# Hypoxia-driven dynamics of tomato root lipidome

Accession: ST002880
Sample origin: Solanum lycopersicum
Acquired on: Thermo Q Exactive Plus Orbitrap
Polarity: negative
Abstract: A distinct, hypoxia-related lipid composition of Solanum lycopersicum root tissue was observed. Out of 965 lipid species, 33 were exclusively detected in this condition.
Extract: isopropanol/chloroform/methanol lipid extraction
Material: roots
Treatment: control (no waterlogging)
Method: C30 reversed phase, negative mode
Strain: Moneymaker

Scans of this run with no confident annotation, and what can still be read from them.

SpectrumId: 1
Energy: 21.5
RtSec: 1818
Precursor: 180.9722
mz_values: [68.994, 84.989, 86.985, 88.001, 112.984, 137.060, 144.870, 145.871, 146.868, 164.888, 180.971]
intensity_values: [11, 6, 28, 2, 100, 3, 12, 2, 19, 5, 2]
Reads as inorganic or metal-containing ion. Confidence 0.80. The spectrum may be mixed.

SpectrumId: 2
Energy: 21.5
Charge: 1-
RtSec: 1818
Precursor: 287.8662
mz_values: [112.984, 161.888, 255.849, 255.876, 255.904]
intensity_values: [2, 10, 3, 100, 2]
Reads as inorganic or metal-containing ion. A better scan would help confirm this. Confidence 0.78.

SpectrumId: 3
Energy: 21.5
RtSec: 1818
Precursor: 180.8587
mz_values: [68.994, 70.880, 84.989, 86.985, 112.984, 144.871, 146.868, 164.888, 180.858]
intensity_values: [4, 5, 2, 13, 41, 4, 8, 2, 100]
Reads as inorganic or metal-containing ion. Confidence 0.80. The spectrum may be mixed.

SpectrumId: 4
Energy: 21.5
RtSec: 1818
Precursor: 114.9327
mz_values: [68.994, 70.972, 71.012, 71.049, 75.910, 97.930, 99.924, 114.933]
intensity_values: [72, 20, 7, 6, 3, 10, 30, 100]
Reads as inorganic or metal-containing ion. A better scan would help confirm this. Confidence 0.78. The spectrum may be mixed.

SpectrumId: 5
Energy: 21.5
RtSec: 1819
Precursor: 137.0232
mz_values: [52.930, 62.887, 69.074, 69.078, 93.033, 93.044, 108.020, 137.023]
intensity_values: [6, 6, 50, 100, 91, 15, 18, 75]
Reads as inorganic or metal-containing ion. A better scan would help confirm this. Confidence 0.78.

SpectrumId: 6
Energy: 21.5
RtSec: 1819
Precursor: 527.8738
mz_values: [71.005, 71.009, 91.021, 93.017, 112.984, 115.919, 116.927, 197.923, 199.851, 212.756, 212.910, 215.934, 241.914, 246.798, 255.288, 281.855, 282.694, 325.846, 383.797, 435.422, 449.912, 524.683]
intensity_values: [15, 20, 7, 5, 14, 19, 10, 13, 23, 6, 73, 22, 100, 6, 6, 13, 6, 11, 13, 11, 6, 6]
Reads as inorganic or metal-containing ion. Confidence 0.80.

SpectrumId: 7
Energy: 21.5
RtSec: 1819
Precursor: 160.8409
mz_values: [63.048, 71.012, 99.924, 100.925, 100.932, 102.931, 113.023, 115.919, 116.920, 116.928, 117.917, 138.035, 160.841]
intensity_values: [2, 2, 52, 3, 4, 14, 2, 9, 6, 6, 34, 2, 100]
Reads as inorganic or metal-containing ion. Confidence 0.80. The spectrum may be mixed.

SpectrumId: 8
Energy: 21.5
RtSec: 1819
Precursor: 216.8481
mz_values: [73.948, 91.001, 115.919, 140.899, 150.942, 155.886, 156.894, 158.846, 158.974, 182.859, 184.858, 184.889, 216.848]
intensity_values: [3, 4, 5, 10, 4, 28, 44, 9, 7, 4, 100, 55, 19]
Reads as inorganic or metal-containing ion. Confidence 0.80.
